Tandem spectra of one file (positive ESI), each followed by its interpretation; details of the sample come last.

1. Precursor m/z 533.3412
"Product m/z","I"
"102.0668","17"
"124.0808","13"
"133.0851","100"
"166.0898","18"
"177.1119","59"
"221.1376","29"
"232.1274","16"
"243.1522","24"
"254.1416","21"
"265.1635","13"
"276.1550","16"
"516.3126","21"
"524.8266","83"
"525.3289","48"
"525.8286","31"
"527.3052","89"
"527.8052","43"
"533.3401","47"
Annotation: Losses from the precursor: NH3 to 516.3126. Retention time: 4.1 min.

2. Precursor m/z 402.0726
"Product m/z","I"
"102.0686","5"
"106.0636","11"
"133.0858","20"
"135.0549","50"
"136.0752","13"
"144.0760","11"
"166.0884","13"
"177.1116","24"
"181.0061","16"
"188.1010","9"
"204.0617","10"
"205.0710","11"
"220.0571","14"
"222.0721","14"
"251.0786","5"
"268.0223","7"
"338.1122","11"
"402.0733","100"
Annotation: Tentatively Cc1c(OCC(F)(F)F)ccnc1CS(=O)(=O)c1nc2ccc(O)cc2[nH]1 (C16H14F3N3O4S, [M+H]+). Class: Benzimidazoles. Retention time: 4.2 min.
Possible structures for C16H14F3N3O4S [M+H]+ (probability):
- Cc1c(OCC(F)(F)F)ccnc1CS(=O)(=O)c1nc2ccc(O)cc2[nH]1: 0.64
- Cc1c(OCC(F)(F)F)cc[n+]([O-])c1CS(=O)(=O)c1nc2ccccc2[nH]1: 0.04
- none of these: 0.32
Fragment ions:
- 135.0549: C7H7N2O+
- 136.0752: C8H10NO+
- 144.0760: C5H10N3O2+
- 205.0710: C9H10F3NO+•
- 251.0786: C13H10F3N2+
- 338.1122: C16H15F3N3O2+ loss of O2S
- 402.0733: C16H15F3N3O4S+ (precursor)

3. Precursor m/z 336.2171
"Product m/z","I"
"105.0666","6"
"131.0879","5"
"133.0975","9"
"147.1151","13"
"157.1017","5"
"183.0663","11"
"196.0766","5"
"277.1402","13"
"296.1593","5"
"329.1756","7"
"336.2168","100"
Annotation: Tentative composition C19H30NO4+. A better scan would help confirm this. Retention time: 4.6 min.

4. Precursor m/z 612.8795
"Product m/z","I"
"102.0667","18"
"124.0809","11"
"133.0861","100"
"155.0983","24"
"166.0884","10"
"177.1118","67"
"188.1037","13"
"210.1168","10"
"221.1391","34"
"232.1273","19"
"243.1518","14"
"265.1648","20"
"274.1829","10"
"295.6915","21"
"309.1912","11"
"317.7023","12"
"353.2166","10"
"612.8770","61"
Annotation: By mass alone: 133.0861 C6H13O3+. Often a marker: 133.0861 (polyethylene glycol unit); isomers are possible. Retention time: 4.2 min.

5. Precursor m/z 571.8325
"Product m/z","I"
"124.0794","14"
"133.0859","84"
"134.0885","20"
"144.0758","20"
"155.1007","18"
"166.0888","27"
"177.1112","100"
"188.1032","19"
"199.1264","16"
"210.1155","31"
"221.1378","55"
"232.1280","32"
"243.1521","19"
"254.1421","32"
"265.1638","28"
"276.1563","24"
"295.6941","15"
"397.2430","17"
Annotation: By mass alone: 144.0758 C5H10N3O2+. Retention time: 4.2 min.

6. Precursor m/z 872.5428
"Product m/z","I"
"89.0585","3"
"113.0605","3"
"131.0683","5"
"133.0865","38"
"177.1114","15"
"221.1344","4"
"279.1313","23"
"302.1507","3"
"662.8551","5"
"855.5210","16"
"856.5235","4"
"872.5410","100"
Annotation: Ion formula C38H82NO20+; adduct and structure open. A better scan would help confirm this. Retention time: 4.0 min.
Fragment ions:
- 89.0585: C4H9O2+
- 113.0605: C6H9O2+
- 133.0865: C6H13O3+
- 177.1114: C8H17O4+
- 872.5410: C38H82NO20+ (precursor)

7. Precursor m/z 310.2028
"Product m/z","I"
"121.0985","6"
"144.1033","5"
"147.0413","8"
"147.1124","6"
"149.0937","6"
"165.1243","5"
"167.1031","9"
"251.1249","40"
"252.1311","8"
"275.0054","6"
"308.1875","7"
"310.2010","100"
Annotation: Tentative composition C17H28NO4+. A better scan would help confirm this. Retention time: 4.5 min.

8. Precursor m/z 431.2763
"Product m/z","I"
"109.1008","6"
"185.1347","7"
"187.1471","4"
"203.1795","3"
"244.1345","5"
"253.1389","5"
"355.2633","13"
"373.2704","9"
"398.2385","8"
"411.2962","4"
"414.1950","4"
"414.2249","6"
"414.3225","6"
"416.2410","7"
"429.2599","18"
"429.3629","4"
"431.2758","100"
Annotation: Tentative composition C24H40NaO5+. Retention time: 4.4 min.

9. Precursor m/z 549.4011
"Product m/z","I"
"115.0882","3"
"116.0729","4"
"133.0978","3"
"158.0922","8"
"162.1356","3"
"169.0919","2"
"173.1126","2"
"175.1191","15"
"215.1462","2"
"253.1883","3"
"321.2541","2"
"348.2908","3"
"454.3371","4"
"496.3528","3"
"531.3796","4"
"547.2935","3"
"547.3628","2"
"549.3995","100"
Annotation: Likely Arg-UDCA, CC(CCC(=O)NC(CCCNC(=N)N)C(=O)O)C1CCC2C3C(O)CC4CC(O)CCC4(C)C3CCC12C or a close isomer (C30H52N4O5, [M+H]+). Class: Steroids and steroid derivatives. Retention time: 4.8 min.
Possible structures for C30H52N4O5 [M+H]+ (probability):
- Arg-UDCA, CC(CCC(=O)NC(CCCNC(=N)N)C(=O)O)C1CCC2C3C(O)CC4CC(O)CCC4(C)C3CCC12C: 0.30
- Arg-DCA, CC(CCC(=O)NC(CCCNC(=N)N)C(=O)O)C1CCC2C3CCC4CC(O)CCC4(C)C3CC(O)C12C: 0.07
- none of these: 0.63
Fragment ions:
- 133.0978: C5H13N2O2+
- 158.0922: C6H12N3O2+
- 175.1191: C6H15N4O2+
- 253.1883: C9H25N4O4+
- 321.2541: C19H33N2O2+
- 348.2908: C22H38NO2+
- 454.3371: C25H46N2O5+•
- 496.3528: C30H46N3O3+ loss of 2 H2O + NH3
- 549.3995: C30H53N4O5+ (precursor)

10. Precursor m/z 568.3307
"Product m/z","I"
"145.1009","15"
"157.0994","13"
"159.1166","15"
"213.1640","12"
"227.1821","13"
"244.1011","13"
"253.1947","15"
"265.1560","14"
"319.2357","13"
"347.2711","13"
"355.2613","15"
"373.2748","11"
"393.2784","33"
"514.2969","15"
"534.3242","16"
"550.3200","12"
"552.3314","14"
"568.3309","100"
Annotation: Losses from the precursor: H2O to 550.3200, 3 H2O to 514.2969. By mass alone: 159.1166 C12H15+, 145.1009 C11H13+. Retention time: 4.8 min.

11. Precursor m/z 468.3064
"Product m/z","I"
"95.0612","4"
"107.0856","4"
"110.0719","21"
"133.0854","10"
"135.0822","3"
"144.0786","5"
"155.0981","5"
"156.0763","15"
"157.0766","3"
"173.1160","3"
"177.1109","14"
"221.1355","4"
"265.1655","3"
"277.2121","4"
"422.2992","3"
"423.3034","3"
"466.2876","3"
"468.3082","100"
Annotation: Tentative composition C24H42N3O6+. Retention time: 4.3 min.
Fragment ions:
- 95.0612: C5H7N2+
- 107.0856: C8H11+
- 110.0719: C5H8N3+
- 156.0763: C6H10N3O2+
- 157.0766: C10H9N2+
- 173.1160: C9H17O3+
- 265.1655: C12H25O6+
- 277.2121: C13H29N2O4+
- 422.2992: C23H40N3O4+ loss of CH2O2
- 468.3082: C24H42N3O6+ (precursor)

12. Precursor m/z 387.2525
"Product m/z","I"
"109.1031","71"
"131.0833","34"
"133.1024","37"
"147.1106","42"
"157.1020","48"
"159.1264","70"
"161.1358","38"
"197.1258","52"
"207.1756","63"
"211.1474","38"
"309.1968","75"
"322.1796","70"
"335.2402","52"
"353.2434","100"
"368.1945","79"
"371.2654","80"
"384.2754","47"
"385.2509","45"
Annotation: Tentative composition C24H35O4+. Retention time: 4.8 min.

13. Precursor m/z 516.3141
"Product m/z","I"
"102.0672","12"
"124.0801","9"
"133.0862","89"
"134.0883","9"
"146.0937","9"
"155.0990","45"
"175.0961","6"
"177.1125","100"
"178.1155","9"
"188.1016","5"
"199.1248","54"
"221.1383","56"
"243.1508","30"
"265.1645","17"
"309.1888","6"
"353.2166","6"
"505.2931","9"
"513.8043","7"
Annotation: Tentative composition C27H42N5O5+. This ion alone may not settle the call. Retention time: 4.1 min.
Fragment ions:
- 175.0961: C8H15O4+
- 188.1016: C7H14N3O3+
- 265.1645: C13H21N4O2+
- 353.2166: C17H29N4O4+

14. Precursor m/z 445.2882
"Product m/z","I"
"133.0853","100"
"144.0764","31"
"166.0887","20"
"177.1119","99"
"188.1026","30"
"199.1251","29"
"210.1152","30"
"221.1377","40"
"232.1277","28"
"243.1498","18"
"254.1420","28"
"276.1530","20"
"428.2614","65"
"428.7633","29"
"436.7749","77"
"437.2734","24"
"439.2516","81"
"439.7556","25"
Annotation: Losses from the precursor: NH3 to 428.2614. Retention time: 4.0 min.

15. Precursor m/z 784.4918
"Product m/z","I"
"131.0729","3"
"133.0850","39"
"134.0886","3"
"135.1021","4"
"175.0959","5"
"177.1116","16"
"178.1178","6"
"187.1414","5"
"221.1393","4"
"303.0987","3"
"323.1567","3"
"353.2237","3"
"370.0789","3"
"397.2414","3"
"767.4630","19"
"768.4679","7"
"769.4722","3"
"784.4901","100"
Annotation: Tentatively HO-PEG17-OH, OCCOCCOCCOCCOCCOCCOCCOCCOCCOCCOCCOCCOCCOCCOCCOCCOCCO (C34H70O18, [M+NH4]+). Class: Organooxygen compounds. Retention time: 3.9 min.
Possible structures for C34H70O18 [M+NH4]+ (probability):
- HO-PEG17-OH, OCCOCCOCCOCCOCCOCCOCCOCCOCCOCCOCCOCCOCCOCCOCCOCCOCCO: 0.51
- none of these: 0.49
Fragment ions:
- 133.0850: C6H13O3+
- 135.1021: C6H15O3+
- 175.0959: C8H15O4+
- 177.1116: C8H17O4+
- 221.1393: C10H21O5+
- 353.2237: C27H29+
- 397.2414: C18H37O9+
- 767.4630: C34H71O18+ loss of NH3
- 784.4901: C34H74NO18+ (precursor)

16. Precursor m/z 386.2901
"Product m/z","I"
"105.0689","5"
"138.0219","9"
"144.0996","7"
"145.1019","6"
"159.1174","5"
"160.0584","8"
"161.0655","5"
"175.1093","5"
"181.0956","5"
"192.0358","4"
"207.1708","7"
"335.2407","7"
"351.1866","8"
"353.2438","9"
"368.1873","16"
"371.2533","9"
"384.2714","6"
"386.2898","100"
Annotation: Tentative composition C21H40NO5+. A better scan would help confirm this. Retention time: 4.8 min.

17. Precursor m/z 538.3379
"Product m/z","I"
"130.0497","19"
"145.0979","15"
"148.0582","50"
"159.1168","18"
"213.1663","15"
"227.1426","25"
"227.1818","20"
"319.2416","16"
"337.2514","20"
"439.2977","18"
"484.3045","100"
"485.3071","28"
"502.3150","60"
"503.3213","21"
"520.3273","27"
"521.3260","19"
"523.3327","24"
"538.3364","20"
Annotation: Likely Glu-CA, CC(CCC(=O)NC(CCC(=O)O)C(=O)O)C1CCC2C3C(O)CC4CC(O)CCC4(C)C3CC(O)C12C or a close isomer (C29H47NO8, [M+H]+). Class: Steroids and steroid derivatives. Retention time: 4.8 min.
Possible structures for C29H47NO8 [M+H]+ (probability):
- Glu-CA, CC(CCC(=O)NC(CCC(=O)O)C(=O)O)C1CCC2C3C(O)CC4CC(O)CCC4(C)C3CC(O)C12C: 0.19
- none of these: 0.81
Fragment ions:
- 130.0497: C5H8NO3+
- 159.1168: C12H15+
- 227.1426: C16H19O+
- 484.3045: C29H42NO5+ loss of 3 H2O
- 502.3150: C29H44NO6+ loss of 2 H2O
- 520.3273: C29H46NO7+ loss of H2O
- 538.3364: C29H48NO8+ (precursor)

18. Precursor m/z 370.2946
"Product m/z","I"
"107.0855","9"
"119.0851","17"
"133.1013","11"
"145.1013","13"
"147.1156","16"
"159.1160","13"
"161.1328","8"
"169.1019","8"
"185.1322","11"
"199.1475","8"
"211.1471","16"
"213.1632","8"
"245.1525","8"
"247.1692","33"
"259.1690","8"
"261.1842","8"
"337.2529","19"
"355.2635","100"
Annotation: By mass alone: 169.1019 C13H13+, 161.1328 C12H17+, 159.1160 C12H15+, 145.1013 C11H13+, 133.1013 C10H13+, 119.0851 C9H11+, 107.0855 C8H11+. Retention time: 4.9 min.

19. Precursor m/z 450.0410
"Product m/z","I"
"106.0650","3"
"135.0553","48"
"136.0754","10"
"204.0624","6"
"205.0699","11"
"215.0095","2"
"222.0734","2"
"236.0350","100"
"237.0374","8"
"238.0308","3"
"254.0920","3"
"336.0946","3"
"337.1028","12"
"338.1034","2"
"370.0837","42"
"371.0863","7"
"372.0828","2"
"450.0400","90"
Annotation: [M+H]+ of C16H14F3N3O5S2; a weak lead is Cc1c(OCC(F)(F)F)ccnc1CSc1nc2ccc(OS(=O)(=O)O)cc2[nH]1 or something close to it. Retention time: 3.9 min.
Possible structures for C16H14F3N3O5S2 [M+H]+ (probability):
- Cc1c(OCC(F)(F)F)ccnc1CSc1nc2ccc(OS(=O)(=O)O)cc2[nH]1: 0.39
- Cc1c(OCC(F)(F)F)ccnc1CSc1nc2c(OS(=O)(=O)O)cccc2[nH]1: 0.29
- none of these: 0.32
Fragment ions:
- 136.0754: C8H10NO+
- 337.1028: C16H14F3N3O2+•
- 370.0837: C16H15F3N3O2S+ loss of SO3
- 450.0400: C16H15F3N3O5S2+ (precursor)

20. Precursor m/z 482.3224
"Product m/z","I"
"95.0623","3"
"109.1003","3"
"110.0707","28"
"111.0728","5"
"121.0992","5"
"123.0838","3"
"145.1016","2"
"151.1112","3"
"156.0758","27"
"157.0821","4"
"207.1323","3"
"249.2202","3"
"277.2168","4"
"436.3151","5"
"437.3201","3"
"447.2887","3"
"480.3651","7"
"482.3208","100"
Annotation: Losses from the precursor: CH2O2 to 436.3151. By mass alone: 145.1016 C11H13+, 109.1003 C8H13+. Retention time: 4.6 min.

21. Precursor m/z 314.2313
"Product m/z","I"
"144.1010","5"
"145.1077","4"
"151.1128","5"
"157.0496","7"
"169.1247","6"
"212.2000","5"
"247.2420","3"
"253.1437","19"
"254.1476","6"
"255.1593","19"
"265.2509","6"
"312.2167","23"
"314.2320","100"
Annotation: Ion formula C17H32NO4+; adduct and structure open. A better scan would help confirm this. Retention time: 4.7 min.

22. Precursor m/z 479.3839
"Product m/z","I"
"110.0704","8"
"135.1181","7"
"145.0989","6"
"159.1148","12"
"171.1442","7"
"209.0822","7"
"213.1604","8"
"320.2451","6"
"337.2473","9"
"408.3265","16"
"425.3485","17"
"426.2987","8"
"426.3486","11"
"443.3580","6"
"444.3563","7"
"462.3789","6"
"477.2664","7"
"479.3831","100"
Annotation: Tentative composition C28H51N2O4+. Retention time: 4.5 min.

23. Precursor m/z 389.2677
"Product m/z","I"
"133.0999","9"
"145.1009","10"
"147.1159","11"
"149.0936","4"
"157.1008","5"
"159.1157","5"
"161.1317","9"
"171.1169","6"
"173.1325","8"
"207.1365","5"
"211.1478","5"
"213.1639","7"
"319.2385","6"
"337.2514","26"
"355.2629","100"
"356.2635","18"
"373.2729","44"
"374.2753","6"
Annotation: Ion formula C24H37O4+; adduct and structure open. Retention time: 4.4 min.

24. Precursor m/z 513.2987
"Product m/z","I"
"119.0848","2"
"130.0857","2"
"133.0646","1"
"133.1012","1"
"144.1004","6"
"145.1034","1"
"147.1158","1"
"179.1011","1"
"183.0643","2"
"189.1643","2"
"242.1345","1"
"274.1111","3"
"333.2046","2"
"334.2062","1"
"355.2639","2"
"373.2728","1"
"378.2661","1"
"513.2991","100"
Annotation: By mass alone: 133.1012 C10H13+, 119.0848 C9H11+. Retention time: 4.7 min.

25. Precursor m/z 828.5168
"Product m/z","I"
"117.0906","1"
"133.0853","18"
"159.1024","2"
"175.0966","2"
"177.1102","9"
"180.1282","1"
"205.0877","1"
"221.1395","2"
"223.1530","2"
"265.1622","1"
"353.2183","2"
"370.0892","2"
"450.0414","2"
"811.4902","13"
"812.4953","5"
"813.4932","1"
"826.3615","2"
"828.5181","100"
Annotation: Tentatively OCCOCCOCCOCCOCCOCCOCCOCCOCCOCCOCCOCCOCCOCCOCCOCCOCCOCCO (C36H74O19, [M+NH4]+). A better scan would help confirm this. Retention time: 3.9 min.
Possible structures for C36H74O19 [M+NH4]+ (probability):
- OCCOCCOCCOCCOCCOCCOCCOCCOCCOCCOCCOCCOCCOCCOCCOCCOCCOCCO: 0.60
- none of these: 0.40
Fragment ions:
- 117.0906: C6H13O2+
- 133.0853: C6H13O3+
- 159.1024: C8H15O3+
- 175.0966: C8H15O4+
- 221.1395: C10H21O5+
- 223.1530: C10H23O5+
- 353.2183: C16H33O8+
- 811.4902: C36H75O19+ loss of NH3
- 828.5181: C36H78NO19+ (precursor)

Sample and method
Organism or sample type: Homo sapiens
MS platform: maXis
Study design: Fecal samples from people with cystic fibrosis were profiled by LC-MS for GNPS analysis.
Clinical group: cystic fibrosis
Material: feces
Title: CF Fecal study
